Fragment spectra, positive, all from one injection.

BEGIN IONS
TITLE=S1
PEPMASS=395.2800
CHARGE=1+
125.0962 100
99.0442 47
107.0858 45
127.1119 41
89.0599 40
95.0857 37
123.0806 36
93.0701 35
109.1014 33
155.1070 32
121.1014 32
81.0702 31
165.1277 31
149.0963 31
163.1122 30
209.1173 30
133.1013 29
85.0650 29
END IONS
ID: Composition C23H39O5+; not identified further. This scan alone may not settle the call. Elutes at 286 s.
Peak assignments: 209.1173 C12H17O3+; 165.1277 C11H17O+; 163.1122 C11H15O+; 155.1070 C9H15O2+; 149.0963 C10H13O+; 133.1013 C10H13+; 127.1119 C8H15O+; 109.1014 C8H13+; 107.0858 C8H11+; 99.0442 C5H7O2+; 95.0857 C7H11+; 93.0701 C7H9+; 85.0650 C5H9O+; 81.0702 C6H9+

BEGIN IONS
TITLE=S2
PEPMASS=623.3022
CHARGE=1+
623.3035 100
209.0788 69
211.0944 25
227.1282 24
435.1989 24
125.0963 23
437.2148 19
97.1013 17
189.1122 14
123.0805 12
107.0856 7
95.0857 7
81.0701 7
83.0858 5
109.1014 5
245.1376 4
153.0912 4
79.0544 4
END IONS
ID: Ion formula probably C30H48NaO12+. Elutes at 286 s.
Peak assignments: 623.3035 precursor; 437.2148 C21H34NaO8+; 435.1989 C21H32NaO8+; 227.1282 C12H19O4+; 211.0944 C9H16NaO4+; 209.0788 C9H14NaO4+; 189.1122 C9H17O4+; 153.0912 C9H13O2+; 109.1014 C8H13+; 107.0856 C8H11+; 97.1013 C7H13+; 95.0857 C7H11+; 83.0858 C6H11+; 81.0701 C6H9+; 79.0544 C6H7+

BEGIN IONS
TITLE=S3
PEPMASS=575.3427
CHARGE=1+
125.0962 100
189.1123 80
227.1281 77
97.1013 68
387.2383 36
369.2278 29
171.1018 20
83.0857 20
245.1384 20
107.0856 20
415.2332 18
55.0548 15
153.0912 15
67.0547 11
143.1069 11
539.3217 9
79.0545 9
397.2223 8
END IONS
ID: Ion formula probably C29H51O11+. Elutes at 287 s.
Peak assignments: 539.3217 C29H47O9+ (loss of 2 H2O); 415.2332 C21H35O8+; 397.2223 C21H33O7+; 387.2383 C20H35O7+; 369.2278 C20H33O6+; 245.1384 C12H21O5+; 227.1281 C12H19O4+; 189.1123 C9H17O4+; 171.1018 C9H15O3+; 153.0912 C9H13O2+; 143.1069 C8H15O2+; 107.0856 C8H11+; 97.1013 C7H13+; 83.0857 C6H11+; 79.0545 C6H7+; 67.0547 C5H7+; 55.0548 C4H7+

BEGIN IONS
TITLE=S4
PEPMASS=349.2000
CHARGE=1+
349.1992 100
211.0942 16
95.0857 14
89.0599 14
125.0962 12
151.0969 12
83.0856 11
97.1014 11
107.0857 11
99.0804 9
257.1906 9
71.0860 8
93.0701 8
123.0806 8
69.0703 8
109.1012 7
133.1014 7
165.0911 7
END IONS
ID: Ion C20H29O5+, likely [M+H]+ of C20H28O5; structure open. This scan alone may not settle the call. Elutes at 287 s.
Peak assignments: 349.1992 precursor; 257.1906 C18H25O+ (loss of C2H4O4); 165.0911 C10H13O2+; 151.0969 C6H15O4+; 133.1014 C10H13+; 109.1012 C8H13+; 107.0857 C8H11+; 99.0804 C6H11O+; 97.1014 C7H13+; 95.0857 C7H11+; 93.0701 C7H9+; 83.0856 C6H11+; 71.0860 C5H11+; 69.0703 C5H9+

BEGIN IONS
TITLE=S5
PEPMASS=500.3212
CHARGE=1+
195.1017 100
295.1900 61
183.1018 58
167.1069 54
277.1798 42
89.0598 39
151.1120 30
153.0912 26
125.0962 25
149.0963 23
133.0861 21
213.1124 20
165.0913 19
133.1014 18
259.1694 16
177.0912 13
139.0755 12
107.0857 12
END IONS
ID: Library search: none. Tentative formulas, best first: C26H46NO8+, score 0.53. Under C26H46NO8+: fragment formulas: 295.1900 C17H27O4+, 277.1798 C17H25O3+, 259.1694 C17H23O2+, 213.1124 C11H17O4+, 195.1017 C11H15O3+, 183.1018 C10H15O3+, 177.0912 C11H13O2+, 167.1069 C10H15O2+, 165.0913 C10H13O2+, 153.0912 C9H13O2+, 151.1120 C10H15O+, 149.0963 C10H13O+, 139.0755 C8H11O2+, 133.1014 C10H13+, 133.0861 C6H13O3+, 107.0857 C8H11+, 89.0598 C4H9O2+. Elutes at 288 s.

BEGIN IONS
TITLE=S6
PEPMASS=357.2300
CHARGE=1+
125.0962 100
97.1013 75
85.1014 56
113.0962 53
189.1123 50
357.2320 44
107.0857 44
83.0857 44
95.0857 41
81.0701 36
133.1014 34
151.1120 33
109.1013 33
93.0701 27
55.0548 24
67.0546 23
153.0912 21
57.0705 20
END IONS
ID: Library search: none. No confident formula. Fragments with one fitting formula: 133.1014 C10H13+, 109.1013 C8H13+, 107.0857 C8H11+, 97.1013 C7H13+, 95.0857 C7H11+, 93.0701 C7H9+, 85.1014 C6H13+, 83.0857 C6H11+, 81.0701 C6H9+, 67.0546 C5H7+, 57.0705 C4H9+, 55.0548 C4H7+. Elutes at 289 s.

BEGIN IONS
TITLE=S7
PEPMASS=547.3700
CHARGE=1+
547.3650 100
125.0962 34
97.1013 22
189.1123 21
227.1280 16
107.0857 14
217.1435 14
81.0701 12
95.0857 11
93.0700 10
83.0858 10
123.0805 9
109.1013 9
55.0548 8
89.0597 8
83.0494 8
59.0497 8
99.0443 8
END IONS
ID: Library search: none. No confident formula. Fragments with one fitting formula: 109.1013 C8H13+, 107.0857 C8H11+, 97.1013 C7H13+, 95.0857 C7H11+, 93.0700 C7H9+, 89.0597 C4H9O2+, 83.0858 C6H11+, 81.0701 C6H9+, 59.0497 C3H7O+, 55.0548 C4H7+. Commonly read as 89.0597 (polyethylene glycol unit), though other structures fit. Elutes at 289 s.

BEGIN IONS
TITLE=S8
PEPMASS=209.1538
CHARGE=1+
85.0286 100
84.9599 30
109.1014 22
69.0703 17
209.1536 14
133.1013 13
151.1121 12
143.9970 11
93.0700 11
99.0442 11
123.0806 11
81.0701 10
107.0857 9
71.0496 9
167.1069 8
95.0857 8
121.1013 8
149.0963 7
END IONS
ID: Ion C13H21O2+, likely [M+H]+ of C13H20O2; structure open. Elutes at 289 s.
Peak assignments: 209.1536 precursor; 167.1069 C10H15O2+ (loss of C3H6); 151.1121 C10H15O+ (loss of C3H6O); 149.0963 C10H13O+ (loss of C3H8O); 133.1013 C10H13+ (loss of C3H8O2); 109.1014 C8H13+; 107.0857 C8H11+; 99.0442 C5H7O2+; 95.0857 C7H11+; 93.0700 C7H9+; 85.0286 C4H5O2+; 81.0701 C6H9+; 71.0496 C4H7O+; 69.0703 C5H9+

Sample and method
Sample origin: Homo sapiens
Acquired on: Q Exactive
Sample: extract: ethanol-water (9:1); clinical group: healthy; method: C18 positive ESI, Q Exactive; material: vagina
Data set: Amerindians UrbanizationGradient
